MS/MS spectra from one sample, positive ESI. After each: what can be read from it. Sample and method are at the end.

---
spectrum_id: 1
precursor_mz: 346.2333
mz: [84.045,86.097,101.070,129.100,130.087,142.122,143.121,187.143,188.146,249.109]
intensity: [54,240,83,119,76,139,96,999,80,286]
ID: Likely formula C16H31N3O5 ([M+H]+, ion C16H32N3O5+). Likely class: Polypeptides. A better scan would help confirm this. It comes off at 3.0 min.
Ranked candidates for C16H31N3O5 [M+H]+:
- Thr-Ile-Leu, CCC(C)C(NC(=O)C(N)C(C)O)C(=O)NC(CC(C)C)C(=O)O (9%)
- Thr-Ile-Ile, CCC(C)C(NC(=O)C(NC(=O)C(N)C(C)O)C(C)CC)C(=O)O (7%)
- Thr-Leu-Ile, CCC(C)C(NC(=O)C(CC(C)C)NC(=O)C(N)C(C)O)C(=O)O (5%)
- Thr-Leu-Leu, CC(C)CC(NC(=O)C(CC(C)C)NC(=O)C(N)C(C)O)C(=O)O (4%)
- something else (75%)

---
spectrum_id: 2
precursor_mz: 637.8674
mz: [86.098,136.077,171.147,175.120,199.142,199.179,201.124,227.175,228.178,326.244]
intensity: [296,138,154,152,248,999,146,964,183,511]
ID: No formula scored well. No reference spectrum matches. It comes off at 3.9 min.

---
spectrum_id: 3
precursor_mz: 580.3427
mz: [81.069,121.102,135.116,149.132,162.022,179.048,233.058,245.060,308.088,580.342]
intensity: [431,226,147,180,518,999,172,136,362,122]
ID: Tentatively CC(C)=CCCC(C)=CCCC(C)=CCCC(C)=CCSCC(NC(=O)CCC(N)C(=O)O)C(=O)NCC(=O)O or a related isomer (C30H49N3O6S, [M+H]+). Likely class: Carboxylic acids and derivatives. It comes off at 6.4 min.
Ranked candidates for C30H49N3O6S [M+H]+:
- CC(C)=CCCC(C)=CCCC(C)=CCCC(C)=CCSCC(NC(=O)CCC(N)C(=O)O)C(=O)NCC(=O)O (62%)
- CC(C)=CCCC(C)=CCCC(C)=CCCC(C)=CCNC(CCC(=O)NC(CS)C(=O)NCC(=O)O)C(=O)O (9%)
- something else (29%)

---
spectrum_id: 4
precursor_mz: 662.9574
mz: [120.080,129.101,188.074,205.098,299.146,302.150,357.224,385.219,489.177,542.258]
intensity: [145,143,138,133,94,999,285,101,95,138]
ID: Small ions: 120.080 C8H10N+. No formula scored well. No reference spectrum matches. It comes off at 4.1 min.

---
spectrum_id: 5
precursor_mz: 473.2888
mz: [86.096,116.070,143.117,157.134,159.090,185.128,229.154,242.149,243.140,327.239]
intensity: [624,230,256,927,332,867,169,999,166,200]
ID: Small ions: 116.070 C5H10NO2+, 86.096 C5H12N+. Often a marker: 86.096 (leucine or isoleucine immonium); isomers are possible. No formula scored well. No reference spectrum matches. It comes off at 3.4 min.

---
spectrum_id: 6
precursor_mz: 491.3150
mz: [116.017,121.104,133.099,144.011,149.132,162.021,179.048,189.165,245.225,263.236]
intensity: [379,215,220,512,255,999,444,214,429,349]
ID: Small ions: 149.132 C11H17+. No formula scored well. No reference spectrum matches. It comes off at 5.6 min.

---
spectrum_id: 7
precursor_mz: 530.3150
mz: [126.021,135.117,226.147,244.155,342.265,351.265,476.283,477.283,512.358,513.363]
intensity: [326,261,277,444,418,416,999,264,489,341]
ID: Mass differences fit 3 H2O to 476.283. Ion formula probably C27H48NO7S+. It comes off at 4.7 min.

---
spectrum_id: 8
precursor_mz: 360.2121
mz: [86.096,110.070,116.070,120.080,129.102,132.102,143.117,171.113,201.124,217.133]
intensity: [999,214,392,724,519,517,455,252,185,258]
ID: Likely formula C16H29N3O6 ([M+H]+, ion C16H30N3O6+). It comes off at 2.8 min.

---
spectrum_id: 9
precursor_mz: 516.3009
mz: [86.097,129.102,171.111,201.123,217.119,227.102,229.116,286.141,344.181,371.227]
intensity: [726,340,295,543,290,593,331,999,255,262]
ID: Small ions: 129.102 C6H13N2O+. No formula scored well. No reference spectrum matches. It comes off at 3.2 min.

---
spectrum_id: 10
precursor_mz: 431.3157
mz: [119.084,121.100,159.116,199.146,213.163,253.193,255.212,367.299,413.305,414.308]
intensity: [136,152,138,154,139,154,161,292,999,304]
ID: Mass differences fit CH2O2 + H2O to 367.299. Likely CC(CCCC(CO)C(=O)O)C1CCC2C3C(O)CC4CC(O)CCC4(C)C3CC(O)C12C or a close isomer (C27H46O6, [M+H-2H2O]+). Likely class: Steroids and steroid derivatives. It comes off at 5.5 min.
Ranked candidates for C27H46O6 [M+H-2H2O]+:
- CC(CCCC(CO)C(=O)O)C1CCC2C3C(O)CC4CC(O)CCC4(C)C3CC(O)C12C (31%)
- CC(CCC(O)C(C)C(=O)O)C1CCC2C3C(O)CC4CC(O)CCC4(C)C3CC(O)C12C (7%)
- CC(CC(O)CC(C)C1CCC2C3C(O)CC4CC(O)CCC4(C)C3CC(O)C12C)C(=O)O (4%)
- something else (58%)

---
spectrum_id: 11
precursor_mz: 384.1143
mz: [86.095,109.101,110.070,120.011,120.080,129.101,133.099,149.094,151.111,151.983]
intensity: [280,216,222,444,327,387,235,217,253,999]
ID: Small ions: 151.111 C10H15O+, 120.080 C8H10N+, 110.070 C5H8N3+, 109.101 C8H13+. Often a marker: 120.080 (phenylalanine immonium), 110.070 (histidine immonium); isomers are possible. No formula scored well. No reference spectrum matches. It comes off at 3.1 min.

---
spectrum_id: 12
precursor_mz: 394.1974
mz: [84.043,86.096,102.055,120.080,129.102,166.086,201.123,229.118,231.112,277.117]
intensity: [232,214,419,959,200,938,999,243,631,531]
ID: Likely Glu-Val-Phe, CC(C)C(NC(=O)C(N)CCC(=O)O)C(=O)NC(Cc1ccccc1)C(=O)O or a close isomer (C19H27N3O6, [M+H]+). It comes off at 2.9 min.

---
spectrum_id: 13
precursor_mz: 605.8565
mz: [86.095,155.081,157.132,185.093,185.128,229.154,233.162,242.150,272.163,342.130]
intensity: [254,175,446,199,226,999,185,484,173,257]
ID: No formula scored well. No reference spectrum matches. It comes off at 3.8 min.

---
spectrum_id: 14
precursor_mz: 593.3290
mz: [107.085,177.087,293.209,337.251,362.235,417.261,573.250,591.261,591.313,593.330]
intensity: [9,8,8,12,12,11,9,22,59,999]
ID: Ion formula C30H50NaO10+; adduct and structure open. Another ion of the same compound would help confirm this. It comes off at 4.5 min.

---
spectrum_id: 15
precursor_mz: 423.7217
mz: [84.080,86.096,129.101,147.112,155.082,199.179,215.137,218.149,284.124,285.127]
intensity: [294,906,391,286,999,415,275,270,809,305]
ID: Small ions: 147.112 C6H15N2O2+, 86.096 C5H12N+, 84.080 C5H10N+. Often a marker: 86.096 (leucine or isoleucine immonium), 84.080 (lysine or pipecolate immonium); isomers are possible. No formula scored well. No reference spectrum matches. It comes off at 3.1 min.

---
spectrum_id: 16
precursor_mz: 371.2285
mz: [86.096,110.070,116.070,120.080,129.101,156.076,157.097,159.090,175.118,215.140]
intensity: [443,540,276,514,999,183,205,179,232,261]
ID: Ion formula probably C17H31N4O5+. The call may need more than this one scan. It comes off at 2.7 min.

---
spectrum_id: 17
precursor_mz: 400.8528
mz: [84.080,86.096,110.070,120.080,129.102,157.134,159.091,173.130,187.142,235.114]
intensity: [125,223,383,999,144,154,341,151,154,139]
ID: Small ions: 159.091 C10H11N2+, 120.080 C8H10N+, 110.070 C5H8N3+, 86.096 C5H12N+, 84.080 C5H10N+. Often a marker: 159.091 (tryptophan immonium), 120.080 (phenylalanine immonium), 110.070 (histidine immonium); isomers are possible. No formula scored well. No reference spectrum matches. It comes off at 3.2 min.

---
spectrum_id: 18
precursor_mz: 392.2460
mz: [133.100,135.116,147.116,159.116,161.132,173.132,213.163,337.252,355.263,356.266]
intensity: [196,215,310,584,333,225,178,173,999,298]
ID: Small ions: 173.132 C13H17+, 161.132 C12H17+, 159.116 C12H15+, 147.116 C11H15+, 135.116 C10H15+. No formula scored well. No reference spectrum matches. It comes off at 4.8 min.

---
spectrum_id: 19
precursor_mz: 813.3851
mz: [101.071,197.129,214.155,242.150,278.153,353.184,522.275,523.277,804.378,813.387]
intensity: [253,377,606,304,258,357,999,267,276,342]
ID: Small ions: 101.071 C4H9N2O+. No formula scored well. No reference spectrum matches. It comes off at 3.5 min.

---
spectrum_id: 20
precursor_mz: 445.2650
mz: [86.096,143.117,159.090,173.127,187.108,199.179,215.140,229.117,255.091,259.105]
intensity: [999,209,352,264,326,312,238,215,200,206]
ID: Small ions: 159.090 C10H11N2+, 86.096 C5H12N+. Often a marker: 159.090 (tryptophan immonium); isomers are possible. No formula scored well. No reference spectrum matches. It comes off at 3.0 min.

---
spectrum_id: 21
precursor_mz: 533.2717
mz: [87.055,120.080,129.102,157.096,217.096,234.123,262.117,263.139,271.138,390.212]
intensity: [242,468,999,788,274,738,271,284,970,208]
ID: Tentatively CC(C)C(NC(=O)CN)C(=O)NC(CC(N)=O)C(=O)NC(Cc1ccccc1)C(=O)N1CCCC1C(=O)O or a related isomer (C25H36N6O7, [M+H]+). Likely class: Polypeptides. It comes off at 3.2 min.
Ranked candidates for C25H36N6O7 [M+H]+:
- CC(C)C(NC(=O)CN)C(=O)NC(CC(N)=O)C(=O)NC(Cc1ccccc1)C(=O)N1CCCC1C(=O)O (61%)
- something else (39%)

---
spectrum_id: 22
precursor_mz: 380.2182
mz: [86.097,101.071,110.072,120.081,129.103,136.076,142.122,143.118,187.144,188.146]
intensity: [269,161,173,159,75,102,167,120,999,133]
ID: Tentatively Thr-Ile-Phe, CCC(C)C(NC(=O)C(N)C(C)O)C(=O)NC(Cc1ccccc1)C(=O)O or a related isomer (C19H29N3O5, [M+H]+). Likely class: Polypeptides. It comes off at 3.2 min.
Ranked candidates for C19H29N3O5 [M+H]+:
- Thr-Ile-Phe, CCC(C)C(NC(=O)C(N)C(C)O)C(=O)NC(Cc1ccccc1)C(=O)O (8%)
- Ile-Thr-Phe, CCC(C)C(N)C(=O)NC(C(=O)NC(Cc1ccccc1)C(=O)O)C(C)O (5%)
- Leu-Thr-Phe, CC(C)CC(N)C(=O)NC(C(=O)NC(Cc1ccccc1)C(=O)O)C(C)O (4%)
- Thr-Leu-Phe, CC(C)CC(NC(=O)C(N)C(C)O)C(=O)NC(Cc1ccccc1)C(=O)O (4%)
- something else (79%)

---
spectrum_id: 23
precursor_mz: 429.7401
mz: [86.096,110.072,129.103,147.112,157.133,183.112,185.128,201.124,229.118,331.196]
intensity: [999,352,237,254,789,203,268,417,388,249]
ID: Small ions: 157.133 C8H17N2O+, 147.112 C6H15N2O2+, 86.096 C5H12N+. Often a marker: 86.096 (leucine or isoleucine immonium); isomers are possible. No formula scored well. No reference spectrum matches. It comes off at 2.9 min.

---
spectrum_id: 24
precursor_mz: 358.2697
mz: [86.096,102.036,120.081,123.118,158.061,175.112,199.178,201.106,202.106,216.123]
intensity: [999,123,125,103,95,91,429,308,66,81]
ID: Likely formula C18H35N3O4 ([M+H]+, ion C18H36N3O4+). It comes off at 3.5 min.
Ranked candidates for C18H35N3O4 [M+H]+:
- Leu-leu-leu, CC(C)CC(N)C(=O)NC(CC(C)C)C(=O)NC(CC(C)C)C(=O)O (21%)
- Ile-Ile-Ile, CCC(C)C(N)C(=O)NC(C(=O)NC(C(=O)O)C(C)CC)C(C)CC (14%)
- Leu-Ile-Leu, CCC(C)C(NC(=O)C(N)CC(C)C)C(=O)NC(CC(C)C)C(=O)O (8%)
- Leu-Ile-Ile, CCC(C)C(NC(=O)C(NC(=O)C(N)CC(C)C)C(C)CC)C(=O)O (6%)
- Leu-Leu-Ile, CCC(C)C(NC(=O)C(CC(C)C)NC(=O)C(N)CC(C)C)C(=O)O (5%)
- something else (46%)

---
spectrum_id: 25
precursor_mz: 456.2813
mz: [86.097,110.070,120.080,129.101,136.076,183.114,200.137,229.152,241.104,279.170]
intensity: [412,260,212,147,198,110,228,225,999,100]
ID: Likely formula C21H37N5O6 ([M+H]+, ion C21H38N5O6+). A better scan would help confirm this. It comes off at 3.3 min.
Ranked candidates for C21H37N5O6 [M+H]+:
- CC(C)CC(NC(=O)C(N)CC(N)=O)C(=O)NC(CC(C)C)C(=O)N1CCCC1C(=O)O (in silico) (5%)
- CCC(C)C(NC(=O)C(N)CC(N)=O)C(=O)NC(CC(C)C)C(=O)N1CCCC1C(=O)O (in silico) (4%)
- CCC(C)C(NC(=O)C(CC(C)C)NC(=O)C(N)CC(N)=O)C(=O)N1CCCC1C(=O)O (in silico) (3%)
- something else (88%)

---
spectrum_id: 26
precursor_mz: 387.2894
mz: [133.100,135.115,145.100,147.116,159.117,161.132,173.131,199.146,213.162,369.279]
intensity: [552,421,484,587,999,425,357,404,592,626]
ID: Likely COC(=O)CCC(C)C1CCC2C3C(O)C(O)C4CC(O)CCC4(C)C3CCC12C or a close isomer (C25H42O5, [M+H-2H2O]+). Likely class: Steroids and steroid derivatives. It comes off at 5.5 min.
Ranked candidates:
- COC(=O)CCC(C)C1CCC2C3C(O)C(O)C4CC(O)CCC4(C)C3CCC12C as [M+H-2H2O]+ (23%)
- COC(=O)CCC(C)C1CCC2C3C(O)CC4(O)CC(O)CCC4(C)C3CCC12C as [M+H-2H2O]+ (8%)
- COC(=O)CCC(C)C1CCC2C3CC(=O)C4CC(O)CCC4(C)C3CCC12C as [M+H-H2O]+ (4%)
- something else (65%)

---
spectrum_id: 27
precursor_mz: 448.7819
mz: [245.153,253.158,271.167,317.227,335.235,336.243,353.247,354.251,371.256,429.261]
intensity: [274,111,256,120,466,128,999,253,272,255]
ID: No formula scored well. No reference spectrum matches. It comes off at 4.9 min.

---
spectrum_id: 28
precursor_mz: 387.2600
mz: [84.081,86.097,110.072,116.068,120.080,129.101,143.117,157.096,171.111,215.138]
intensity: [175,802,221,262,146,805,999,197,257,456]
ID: Ion formula probably C18H35N4O5+. It comes off at 3.1 min.
Ranked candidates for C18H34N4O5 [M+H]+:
- CCC(C)C(NC(=O)CN)C(=O)NC(C(=O)NC(C(=O)O)C(C)C)C(C)C (in silico) (6%)
- CCC(C)C(NC(=O)CN)C(=O)NC(C)(C)C(=O)NC(CC(C)C)C(=O)O (4%)
- something else (90%)

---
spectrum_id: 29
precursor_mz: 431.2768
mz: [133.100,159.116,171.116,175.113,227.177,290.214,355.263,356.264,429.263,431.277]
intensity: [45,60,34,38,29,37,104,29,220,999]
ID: Ion formula C24H40NaO5+; adduct and structure open. It comes off at 4.8 min.

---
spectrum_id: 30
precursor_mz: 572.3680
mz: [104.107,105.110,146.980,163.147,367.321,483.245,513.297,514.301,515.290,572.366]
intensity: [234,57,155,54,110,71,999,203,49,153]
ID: Ion formula C28H56NNaO7P+; adduct and structure open. Another ion of the same compound would help confirm this. It comes off at 7.2 min.

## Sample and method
Organism or sample type: Mus musculus
Acquired on: maXis
Preparation in this study: Frozen tissue extracted with methanol-water (4:1); reverse phase C18 LC-MS/MS, positive electrospray, maXis II QTOF.
Method: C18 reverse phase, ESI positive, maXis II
Sex: female
Medium: protein restricted
Extract: methanol-water (4:1)
Treatment: gavage of labeled Tyr-CA
Latitude and longitude as deposited: 32.88 N, 117.23 W
Material: small intestine
Project: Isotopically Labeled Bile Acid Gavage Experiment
